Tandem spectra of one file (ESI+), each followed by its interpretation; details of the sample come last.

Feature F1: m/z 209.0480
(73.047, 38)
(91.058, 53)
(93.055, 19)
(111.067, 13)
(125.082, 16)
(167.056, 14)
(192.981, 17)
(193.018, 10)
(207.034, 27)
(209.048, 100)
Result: Likely metal adduct ion. (p = 0.97). Retention 0.1 min.

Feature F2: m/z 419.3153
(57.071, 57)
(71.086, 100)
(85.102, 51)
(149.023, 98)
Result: Ion C26H43O4+, likely [M+H]+ of C26H42O4; structure open. Likely class: Benzene and substituted derivatives. (p = 0.98). Retention 0.2 min.
Annotated peaks: 57.071 C4H9+; 71.086 C5H11+; 85.102 C6H13+; 149.023 C8H5O3+
Ranked candidates for C26H42O4 [M+H]+: Diisononyl phthalate, CC(C)CCCCCCOC(=O)c1ccccc1C(=O)OCCCCCCC(C)C, p=0.30; Bis(3,5,5-trimethylhexyl) phthalate, CC(CCOC(=O)c1ccccc1C(=O)OCCC(C)CC(C)(C)C)CC(C)(C)C, p=0.05; bis(2,4-dimethylheptyl) benzene-1,2-dicarboxylate, CCCC(C)CC(C)COC(=O)c1ccccc1C(=O)OCC(C)CC(C)CCC, p=0.03; none of these, p=0.62

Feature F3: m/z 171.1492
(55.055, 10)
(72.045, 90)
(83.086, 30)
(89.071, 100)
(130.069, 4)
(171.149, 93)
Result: Ion C9H19N2O+, likely [M+H]+ of C9H18N2O; structure open. (p = 0.90). Retention 0.2 min.
Annotated peaks: 55.055 C4H7+; 72.045 C3H6NO+ (C6H13N lost); 83.086 C6H11+ (C3H8N2O lost); 89.071 C3H9N2O+ (C6H10 lost); 171.149 C9H19N2O+ precursor
Ranked candidates for C9H18N2O [M+H]+: 3-Cyclohexyl-1,1-dimethylurea, CN(C)C(=O)NC1CCCCC1, p=0.14; none of these, p=0.86

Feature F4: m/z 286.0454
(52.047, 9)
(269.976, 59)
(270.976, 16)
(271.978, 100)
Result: Likely inorganic or metal-containing ion. This scan alone may not settle the call. (p = 0.78). Retention 0.2 min.

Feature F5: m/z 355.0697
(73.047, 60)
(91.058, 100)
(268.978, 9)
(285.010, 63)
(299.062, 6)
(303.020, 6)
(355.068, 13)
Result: Likely siloxane background ion. (p = 0.95). Retention 0.2 min.

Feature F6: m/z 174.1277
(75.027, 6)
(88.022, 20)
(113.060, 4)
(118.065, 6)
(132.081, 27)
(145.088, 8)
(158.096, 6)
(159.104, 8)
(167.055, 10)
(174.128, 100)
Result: [M+H]+ of C12H15N, probably 2,2,4-Trimethyl-1,2-dihydroquinoline, CC1=CC(C)(C)Nc2ccccc21. This scan alone may not settle the call. (p = 0.76). Retention 0.2 min.
Annotated peaks: 118.065 C8H8N+ (C4H8 lost); 132.081 C9H10N+ (C3H6 lost); 145.088 C10H11N+•; 158.096 C11H12N+ (CH4 lost); 159.104 C11H13N+•; 174.128 C12H16N+ precursor
Ranked candidates for C12H15N [M+H]+: 2,2,4-Trimethyl-1,2-dihydroquinoline, CC1=CC(C)(C)Nc2ccccc21, p=0.76; none of these, p=0.24

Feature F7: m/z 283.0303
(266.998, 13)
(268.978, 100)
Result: Likely inorganic or metal-containing ion. (p = 0.80). Retention 0.2 min.

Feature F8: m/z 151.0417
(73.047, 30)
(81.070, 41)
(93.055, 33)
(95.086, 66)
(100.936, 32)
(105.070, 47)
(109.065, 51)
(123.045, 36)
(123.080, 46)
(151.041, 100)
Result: Fragments with one fitting formula: 93.055 C3H9O3+. Formula: undetermined. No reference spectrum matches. Retention 0.2 min.

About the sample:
Source given for the study: environmental samples
Instrument: Q Exactive HF
Preparation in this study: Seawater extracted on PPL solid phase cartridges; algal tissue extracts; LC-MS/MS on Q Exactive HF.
Extract: PPL solid phase extraction
Water position: Mid_water
Material: seawater dissolved organic matter
Setting: kelp forest site 2
Data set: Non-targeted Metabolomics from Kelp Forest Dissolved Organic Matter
